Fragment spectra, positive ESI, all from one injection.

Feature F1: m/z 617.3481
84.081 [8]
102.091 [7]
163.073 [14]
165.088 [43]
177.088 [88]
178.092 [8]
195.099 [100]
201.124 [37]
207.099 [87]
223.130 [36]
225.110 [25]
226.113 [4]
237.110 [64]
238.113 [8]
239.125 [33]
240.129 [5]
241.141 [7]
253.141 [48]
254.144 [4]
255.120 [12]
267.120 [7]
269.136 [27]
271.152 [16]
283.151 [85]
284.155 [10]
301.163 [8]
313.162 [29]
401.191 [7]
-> By mass alone: 102.091 C5H12NO+, 84.081 C5H10N+. No formula scored well. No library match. Elutes at 10.5 min.

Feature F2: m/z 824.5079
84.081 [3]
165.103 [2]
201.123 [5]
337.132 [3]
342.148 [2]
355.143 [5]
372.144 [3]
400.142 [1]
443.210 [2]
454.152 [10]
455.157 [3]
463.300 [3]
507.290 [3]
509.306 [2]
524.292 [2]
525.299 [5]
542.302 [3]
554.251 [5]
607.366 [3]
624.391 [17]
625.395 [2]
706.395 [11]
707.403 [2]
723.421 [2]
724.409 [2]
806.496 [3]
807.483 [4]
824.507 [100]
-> Neutral losses: NH3 to 807.483, H2O to 806.496. By mass alone: 84.081 C5H10N+. No formula scored well. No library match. Elutes at 10.5 min.

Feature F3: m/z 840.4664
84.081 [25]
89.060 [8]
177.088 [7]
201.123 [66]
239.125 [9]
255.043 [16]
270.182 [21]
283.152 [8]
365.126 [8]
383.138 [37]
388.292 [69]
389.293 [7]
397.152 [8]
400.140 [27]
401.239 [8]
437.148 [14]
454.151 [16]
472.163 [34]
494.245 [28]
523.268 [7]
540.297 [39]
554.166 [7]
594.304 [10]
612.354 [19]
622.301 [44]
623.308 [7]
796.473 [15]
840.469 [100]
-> By mass alone: 89.060 C4H9O2+, 84.081 C5H10N+. No formula scored well. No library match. Elutes at 10.6 min.

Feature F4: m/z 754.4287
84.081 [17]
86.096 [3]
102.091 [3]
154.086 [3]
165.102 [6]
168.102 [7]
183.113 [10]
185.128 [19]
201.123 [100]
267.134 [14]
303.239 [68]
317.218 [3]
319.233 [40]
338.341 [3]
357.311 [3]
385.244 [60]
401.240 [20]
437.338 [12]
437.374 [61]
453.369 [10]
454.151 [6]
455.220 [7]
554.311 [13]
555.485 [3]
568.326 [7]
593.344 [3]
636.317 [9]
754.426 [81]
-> By mass alone: 165.102 C9H13N2O+, 84.081 C5H10N+. No formula scored well. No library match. Elutes at 10.6 min.

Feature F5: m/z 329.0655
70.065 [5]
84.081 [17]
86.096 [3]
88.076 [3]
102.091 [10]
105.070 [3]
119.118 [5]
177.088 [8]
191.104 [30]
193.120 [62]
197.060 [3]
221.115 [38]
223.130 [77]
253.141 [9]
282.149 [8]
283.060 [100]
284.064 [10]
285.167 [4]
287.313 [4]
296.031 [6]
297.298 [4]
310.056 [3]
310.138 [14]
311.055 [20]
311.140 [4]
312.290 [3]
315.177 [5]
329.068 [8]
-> Neutral losses: H2O to 311.055, CH2O2 to 283.060. By mass alone: 119.118 C5H15N2O+, 102.091 C5H12NO+, 84.081 C5H10N+. No formula scored well. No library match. Elutes at 10.6 min.

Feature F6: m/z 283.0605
105.033 [1] C7H5O+ (loss of C9H6O4)
169.065 [8] C12H9O+ (loss of C4H2O4)
170.068 [1]
177.018 [4] C9H5O4+ (loss of C7H6O)
177.088 [22]
195.044 [1]
197.060 [21] C13H9O2+ (loss of C3H2O3)
198.063 [1]
207.099 [3]
225.054 [4] C14H9O3+ (loss of C2H2O2)
227.070 [6] C14H11O3+ (loss of C2O2)
240.042 [1]
242.248 [2]
243.087 [1]
253.049 [5] C15H9O4+ (loss of CH2O)
253.140 [1]
255.065 [17] C15H11O4+ (loss of CO)
256.068 [2]
268.036 [1]
283.060 [100] precursor
-> Composition C16H11O5+; not identified further. Confidence 1.00. Elutes at 10.6 min.

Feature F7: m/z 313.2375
71.086 [23] C5H11+
81.070 [10] C6H9+
93.070 [10] C7H9+
95.086 [11] C7H11+
99.080 [13] C6H11O+
109.101 [11] C8H13+
135.117 [12] C10H15+ (loss of C8H18O4)
141.127 [27] C9H17O+ (loss of C9H16O3)
151.112 [11] C10H15O+ (loss of C8H18O3)
161.132 [16] C12H17+ (loss of C6H16O4)
163.112 [11] C11H15O+ (loss of C7H18O3)
169.076 [55]
169.122 [21] C10H17O2+ (loss of C8H16O2)
170.060 [50]
171.063 [28]
177.088 [45]
195.029 [26]
207.099 [12]
227.071 [10]
255.066 [12]
257.081 [18]
259.206 [9] C18H27O+ (loss of 3 H2O)
277.216 [67] C18H29O2+ (loss of 2 H2O)
283.061 [22]
285.077 [27]
295.227 [100] C18H31O3+ (loss of H2O)
296.231 [10]
298.048 [10]
-> Tentative composition C18H33O4+. Confidence 0.87. Elutes at 10.7 min.

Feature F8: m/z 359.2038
84.081 [28] C5H10N+
85.084 [5]
95.086 [5] C7H11+
100.039 [4] C4H6NO2+
102.091 [17] C5H12NO+
105.070 [4]
109.101 [4]
119.118 [7] C5H15N2O+
142.065 [2]
154.087 [3]
163.112 [2]
165.103 [4] C9H13N2O+ (loss of C5H14N4O4)
177.088 [100] C7H9N6+ (loss of C7H18O5)
178.092 [3]
201.123 [44] C9H17N2O3+ (loss of C5H10N4O2)
202.127 [5]
207.099 [40]
253.140 [7] C10H17N6O2+ (loss of C4H10O3)
269.247 [9]
283.151 [3]
319.234 [16]
340.190 [3]
341.116 [4]
359.199 [12]
-> Tentative composition C14H27N6O5+. Confidence 0.90. Elutes at 10.7 min.
Chance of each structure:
  0.30 COCN(CO)c1nc(N(COC)COC)nc(N(COC)COC)n1 as [M+H-H2O]+
  0.03 C=CN(COC)c1nc(N(CO)CCO)nc(N(COC)COC)n1 as [M+H]+
  0.67 not listed

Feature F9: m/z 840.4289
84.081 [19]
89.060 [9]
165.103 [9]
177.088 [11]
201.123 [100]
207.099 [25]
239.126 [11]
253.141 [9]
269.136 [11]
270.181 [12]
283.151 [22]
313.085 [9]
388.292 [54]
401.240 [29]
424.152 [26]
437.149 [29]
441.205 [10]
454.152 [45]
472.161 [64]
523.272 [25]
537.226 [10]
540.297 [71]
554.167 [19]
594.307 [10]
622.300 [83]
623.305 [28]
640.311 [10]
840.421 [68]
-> By mass alone: 89.060 C4H9O2+, 84.081 C5H10N+. No formula scored well. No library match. Elutes at 10.7 min.

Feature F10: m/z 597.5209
70.065 [24] C4H8N+
84.081 [3]
115.087 [100] C5H11N2O+
116.071 [5] C5H10NO2+
141.066 [4]
159.076 [3]
177.088 [7]
201.123 [22] C9H17N2O3+
207.099 [6]
218.150 [4]
223.206 [5] C15H27O+
237.110 [3]
283.151 [2]
319.274 [10] C20H35N2O+
323.269 [7] C19H35N2O2+
337.284 [50] C20H37N2O2+
338.268 [8] C20H36NO3+
338.288 [4]
341.280 [6] C19H37N2O3+
351.300 [3]
355.295 [34] C20H39N2O3+
356.299 [4]
357.310 [6] C20H41N2O3+
373.306 [6] C20H41N2O4+
381.275 [4]
397.306 [2]
401.239 [2]
597.520 [11] precursor
-> Tentatively 5-amino-2-(7-octadecanoyloxydodecanoylamino)pentanoic acid, CCCCCCCCCCCCCCCCCC(=O)OC(CCCCC)CCCCCC(=O)NC(CCCN)C(=O)O or a related isomer (C35H68N2O5, [M+H]+). Class: Carboxylic acids and derivatives. Confidence 0.53. Elutes at 10.7 min.

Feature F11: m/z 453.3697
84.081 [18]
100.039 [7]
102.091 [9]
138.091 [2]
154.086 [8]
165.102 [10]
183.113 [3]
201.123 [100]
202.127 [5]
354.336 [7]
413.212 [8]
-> By mass alone: 165.102 C9H13N2O+, 154.086 C8H12NO2+, 102.091 C5H12NO+, 100.039 C4H6NO2+, 84.081 C5H10N+. Tentative formulas, best first: C26H49N2O4+ (88% of fragment height). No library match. Elutes at 10.7 min.

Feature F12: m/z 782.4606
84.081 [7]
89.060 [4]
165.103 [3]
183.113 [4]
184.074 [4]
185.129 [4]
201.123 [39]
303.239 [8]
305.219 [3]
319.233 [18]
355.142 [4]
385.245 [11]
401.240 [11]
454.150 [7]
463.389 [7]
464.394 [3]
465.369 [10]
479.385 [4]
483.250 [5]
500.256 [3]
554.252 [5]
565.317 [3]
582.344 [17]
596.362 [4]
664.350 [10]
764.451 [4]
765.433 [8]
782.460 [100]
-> Neutral losses: NH3 to 765.433. By mass alone: 165.103 C9H13N2O+, 89.060 C4H9O2+, 84.081 C5H10N+. No formula scored well. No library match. Elutes at 10.7 min.

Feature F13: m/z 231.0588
88.022 [14] C3H6NS+ (loss of C9H5NO)
144.044 [100] C9H6NO+ (loss of C3H5NS)
145.048 [5]
212.107 [2]
231.058 [25] precursor
-> Tentatively 3-(4,5-dihydro-1,3-thiazole-2-carbonyl)-1H-indole, O=C(C1=NCCS1)c1c[nH]c2ccccc12 (C12H10N2OS, [M+H]+). Confidence 0.56. Elutes at 10.7 min.
Chance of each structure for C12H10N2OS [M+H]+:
  0.56 3-(4,5-dihydro-1,3-thiazole-2-carbonyl)-1H-indole, O=C(C1=NCCS1)c1c[nH]c2ccccc12
  0.44 not listed

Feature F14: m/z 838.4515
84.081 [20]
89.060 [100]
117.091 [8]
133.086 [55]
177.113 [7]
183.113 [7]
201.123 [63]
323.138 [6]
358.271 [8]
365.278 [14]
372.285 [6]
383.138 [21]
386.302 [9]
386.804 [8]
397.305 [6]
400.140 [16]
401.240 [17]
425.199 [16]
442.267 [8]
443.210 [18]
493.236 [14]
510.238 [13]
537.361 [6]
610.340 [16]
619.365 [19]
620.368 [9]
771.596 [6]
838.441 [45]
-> By mass alone: 133.086 C6H13O3+, 117.091 C6H13O2+, 89.060 C4H9O2+, 84.081 C5H10N+. No formula scored well. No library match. Elutes at 10.8 min.

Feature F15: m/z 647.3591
72.876 [5]
84.081 [18] C5H10N+
89.060 [7] C4H9O2+
125.096 [8] C8H13O+
163.073 [17] C6H7N6+
165.088 [40] C6H9N6+
177.088 [84] C7H9N6+
195.099 [77] C7H11N6O+
201.123 [53] C9H17N2O3+
207.099 [79] C8H11N6O+
213.123 [6] C10H17N2O3+
223.130 [34] C9H15N6O+
225.110 [27] C8H13N6O2+
237.109 [61]
239.125 [37] C9H15N6O2+
241.141 [8] C9H17N6O2+
253.140 [57]
255.120 [9] C9H15N6O3+
257.136 [17] C9H17N6O3+
269.135 [50]
271.152 [18] C10H19N6O3+
283.151 [100]
284.155 [8]
313.162 [42]
455.479 [6]
456.103 [6]
463.194 [7]
562.781 [5]
-> Tentative composition C24H47N12O9+. Confidence 0.54. Elutes at 10.8 min.
Chance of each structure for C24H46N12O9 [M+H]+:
  0.33 COCN(COC)c1nc(NCOCNc2nc(N(COC)COC)nc(N(COC)COC)n2)nc(N(COC)COC)n1
  0.67 not listed

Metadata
Organism: Micromonospora chokoriensis
Mass spectrometer: Q Exactive
Run details: method: Q Exactive; medium: A1 agar; extract: Bligh and Dyer extraction, lower layer, methanol reconstituted
Project: Micromonospora DesFerrioxamines
Tags: Micromonospora, Desferrioxamine, Ferrioxamine
